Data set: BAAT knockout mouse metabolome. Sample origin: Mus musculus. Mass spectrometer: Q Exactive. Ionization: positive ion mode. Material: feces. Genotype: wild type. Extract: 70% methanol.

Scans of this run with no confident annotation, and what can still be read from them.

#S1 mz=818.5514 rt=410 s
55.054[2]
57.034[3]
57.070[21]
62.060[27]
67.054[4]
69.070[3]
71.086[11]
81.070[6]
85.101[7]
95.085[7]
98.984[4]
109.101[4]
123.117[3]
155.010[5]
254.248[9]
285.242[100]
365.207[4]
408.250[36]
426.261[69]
Low-mass fragments fit 95.085 C7H11+, 85.101 C6H13+, 81.070 C6H9+, 71.086 C5H11+, 62.060 C2H8NO+, 57.070 C4H9+. No formula scored well. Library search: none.

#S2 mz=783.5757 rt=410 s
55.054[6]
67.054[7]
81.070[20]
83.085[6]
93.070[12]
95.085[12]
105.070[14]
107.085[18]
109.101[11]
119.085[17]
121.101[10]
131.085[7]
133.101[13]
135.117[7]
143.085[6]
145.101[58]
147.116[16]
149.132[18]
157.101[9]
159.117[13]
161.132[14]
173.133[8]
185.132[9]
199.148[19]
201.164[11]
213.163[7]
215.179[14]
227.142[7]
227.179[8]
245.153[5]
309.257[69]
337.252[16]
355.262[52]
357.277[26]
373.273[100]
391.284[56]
Low-mass fragments fit 161.132 C12H17+, 149.132 C11H17+, 147.116 C11H15+, 145.101 C11H13+, 119.085 C9H11+, 107.085 C8H11+, 105.070 C8H9+, 81.070 C6H9+. No formula scored well. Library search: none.

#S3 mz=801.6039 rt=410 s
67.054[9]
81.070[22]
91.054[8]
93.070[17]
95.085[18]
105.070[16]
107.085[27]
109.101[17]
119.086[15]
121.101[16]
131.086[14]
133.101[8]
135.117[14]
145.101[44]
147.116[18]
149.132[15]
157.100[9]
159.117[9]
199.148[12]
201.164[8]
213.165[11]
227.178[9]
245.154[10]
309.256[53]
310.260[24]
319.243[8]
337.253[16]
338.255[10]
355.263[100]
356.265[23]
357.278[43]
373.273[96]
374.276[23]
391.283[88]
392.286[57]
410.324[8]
Low-mass fragments fit 147.116 C11H15+, 145.101 C11H13+, 121.101 C9H13+, 109.101 C8H13+, 107.085 C8H11+, 95.085 C7H11+, 93.070 C7H9+, 81.070 C6H9+. No formula scored well. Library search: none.

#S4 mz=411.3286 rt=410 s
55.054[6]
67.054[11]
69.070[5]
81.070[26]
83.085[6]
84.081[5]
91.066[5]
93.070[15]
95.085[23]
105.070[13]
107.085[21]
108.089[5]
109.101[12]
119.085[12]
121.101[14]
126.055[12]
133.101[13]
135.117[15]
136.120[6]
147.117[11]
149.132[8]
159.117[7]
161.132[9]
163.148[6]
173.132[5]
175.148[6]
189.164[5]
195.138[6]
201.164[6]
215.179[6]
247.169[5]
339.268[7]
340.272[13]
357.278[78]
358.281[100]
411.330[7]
Low-mass fragments fit 135.117 C10H15+, 133.101 C10H13+, 121.101 C9H13+, 107.085 C8H11+, 105.070 C8H9+, 95.085 C7H11+, 93.070 C7H9+, 81.070 C6H9+. No formula scored well. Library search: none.

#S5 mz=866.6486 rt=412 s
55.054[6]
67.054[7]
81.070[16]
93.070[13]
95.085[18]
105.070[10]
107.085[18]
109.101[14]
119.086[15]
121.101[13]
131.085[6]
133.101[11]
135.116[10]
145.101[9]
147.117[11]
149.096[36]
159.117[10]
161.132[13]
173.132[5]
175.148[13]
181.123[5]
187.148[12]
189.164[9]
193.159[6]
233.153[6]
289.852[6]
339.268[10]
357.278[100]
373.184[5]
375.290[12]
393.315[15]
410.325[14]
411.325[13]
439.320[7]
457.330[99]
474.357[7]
Low-mass fragments fit 149.096 C10H13O+, 121.101 C9H13+, 119.086 C9H11+, 109.101 C8H13+, 107.085 C8H11+, 95.085 C7H11+, 93.070 C7H9+, 81.070 C6H9+. No formula scored well. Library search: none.

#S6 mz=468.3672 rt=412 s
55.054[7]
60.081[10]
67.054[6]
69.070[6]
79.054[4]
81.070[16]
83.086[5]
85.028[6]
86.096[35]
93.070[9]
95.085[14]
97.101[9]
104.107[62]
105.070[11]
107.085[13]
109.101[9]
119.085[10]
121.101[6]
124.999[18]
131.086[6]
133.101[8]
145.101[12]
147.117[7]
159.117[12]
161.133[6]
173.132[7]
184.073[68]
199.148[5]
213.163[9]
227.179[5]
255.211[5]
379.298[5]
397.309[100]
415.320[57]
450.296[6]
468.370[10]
Low-mass fragments fit 159.117 C12H15+, 145.101 C11H13+, 107.085 C8H11+, 105.070 C8H9+, 104.107 C5H14NO+, 95.085 C7H11+, 86.096 C5H12N+, 81.070 C6H9+. Often a marker: 104.107 (choline); isomers are possible. No formula scored well. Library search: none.

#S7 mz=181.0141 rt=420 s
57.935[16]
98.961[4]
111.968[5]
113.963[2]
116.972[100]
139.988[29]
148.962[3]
Reads as inorganic or metal-containing ion.

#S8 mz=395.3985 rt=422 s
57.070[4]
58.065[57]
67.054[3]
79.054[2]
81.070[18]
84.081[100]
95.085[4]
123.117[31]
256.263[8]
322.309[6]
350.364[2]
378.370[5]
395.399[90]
Fragments: 123.117 C9H15+, 84.081 C5H10N+, 81.070 C6H9+, 58.065 C3H8N+. [M+H]+ of C25H50N2O; probably N-(2,2,6,6-tetramethylpiperidin-4-yl)hexadecanamide, CCCCCCCCCCCCCCCC(=O)NC1CC(C)(C)NC(C)(C)C1 or a near isomer. Class: Fatty Acyls.
Candidates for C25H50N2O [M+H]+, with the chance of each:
- N-(2,2,6,6-tetramethylpiperidin-4-yl)hexadecanamide, CCCCCCCCCCCCCCCC(=O)NC1CC(C)(C)NC(C)(C)C1 (0.71)
- something else (0.29)

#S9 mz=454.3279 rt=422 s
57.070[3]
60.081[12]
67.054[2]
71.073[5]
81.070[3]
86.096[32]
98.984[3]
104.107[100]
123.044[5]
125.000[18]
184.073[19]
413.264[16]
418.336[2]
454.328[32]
Fragment formulas: 184.073 C5H15NO4P+, 125.000 C2H6O4P+, 104.107 C5H14NO+, 86.096 C5H12N+. Probably LPC O-14:0, C22H48NO6P, as [M+H]+.

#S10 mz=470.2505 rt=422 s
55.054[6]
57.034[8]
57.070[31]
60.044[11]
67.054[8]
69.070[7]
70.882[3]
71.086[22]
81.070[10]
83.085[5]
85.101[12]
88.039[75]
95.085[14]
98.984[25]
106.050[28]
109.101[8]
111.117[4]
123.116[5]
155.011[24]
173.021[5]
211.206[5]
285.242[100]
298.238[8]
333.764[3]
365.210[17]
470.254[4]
Peaks explained: 285.242 C17H33O3+, 106.050 C3H8NO3+, 88.039 C3H6NO2+, 57.070 C4H9+. A weak lead: LPS 14:0, C20H40NO9P, [M+H]+.

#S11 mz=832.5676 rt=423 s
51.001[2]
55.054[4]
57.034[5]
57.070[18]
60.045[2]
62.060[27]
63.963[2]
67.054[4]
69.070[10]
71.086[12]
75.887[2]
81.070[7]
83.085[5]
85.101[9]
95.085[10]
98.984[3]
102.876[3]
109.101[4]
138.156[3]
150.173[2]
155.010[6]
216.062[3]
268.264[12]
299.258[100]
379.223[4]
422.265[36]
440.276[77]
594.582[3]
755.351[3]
Low-mass fragments fit 95.085 C7H11+, 85.101 C6H13+, 81.070 C6H9+, 71.086 C5H11+, 69.070 C5H9+, 62.060 C2H8NO+, 57.070 C4H9+. No formula scored well. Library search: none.

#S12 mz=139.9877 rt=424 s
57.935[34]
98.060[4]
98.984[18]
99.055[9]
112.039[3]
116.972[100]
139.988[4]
Reads as inorganic or metal-containing ion.

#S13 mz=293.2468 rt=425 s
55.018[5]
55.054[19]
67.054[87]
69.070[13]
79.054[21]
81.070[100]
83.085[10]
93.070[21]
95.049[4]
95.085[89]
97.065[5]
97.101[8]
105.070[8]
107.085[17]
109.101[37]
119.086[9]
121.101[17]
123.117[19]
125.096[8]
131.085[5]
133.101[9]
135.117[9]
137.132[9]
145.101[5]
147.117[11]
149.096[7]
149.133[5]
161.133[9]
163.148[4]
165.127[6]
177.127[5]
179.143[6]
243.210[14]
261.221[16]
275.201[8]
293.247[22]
Neutral losses: CH4O to 261.221. A weak lead: FA 18:3 methyl ester, C19H32O2, [M+H]+.

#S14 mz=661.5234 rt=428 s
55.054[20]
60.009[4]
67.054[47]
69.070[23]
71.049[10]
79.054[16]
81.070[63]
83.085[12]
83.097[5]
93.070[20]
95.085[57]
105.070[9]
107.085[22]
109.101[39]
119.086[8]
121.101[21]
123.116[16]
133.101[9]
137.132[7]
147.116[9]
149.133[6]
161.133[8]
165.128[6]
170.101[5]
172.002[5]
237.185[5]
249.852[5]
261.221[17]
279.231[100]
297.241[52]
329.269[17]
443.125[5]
Ion formula probably C37H73O9+. Another ion of the same compound would help confirm this.

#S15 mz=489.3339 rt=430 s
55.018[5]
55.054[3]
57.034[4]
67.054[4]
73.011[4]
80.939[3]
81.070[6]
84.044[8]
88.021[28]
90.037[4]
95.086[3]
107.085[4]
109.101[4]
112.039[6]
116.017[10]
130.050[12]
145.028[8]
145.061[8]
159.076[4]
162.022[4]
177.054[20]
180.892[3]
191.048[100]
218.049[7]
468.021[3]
Low-mass fragments fit 145.061 C5H9N2O3+, 130.050 C5H8NO3+, 112.039 C5H6NO2+, 84.044 C4H6NO+, 81.070 C6H9+. Tentative formulas, best first: C25H49N2O5S+ (score 0.22, explains 100%). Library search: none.

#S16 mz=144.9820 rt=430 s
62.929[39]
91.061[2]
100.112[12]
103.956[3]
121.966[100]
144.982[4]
Reads as inorganic or metal-containing ion.
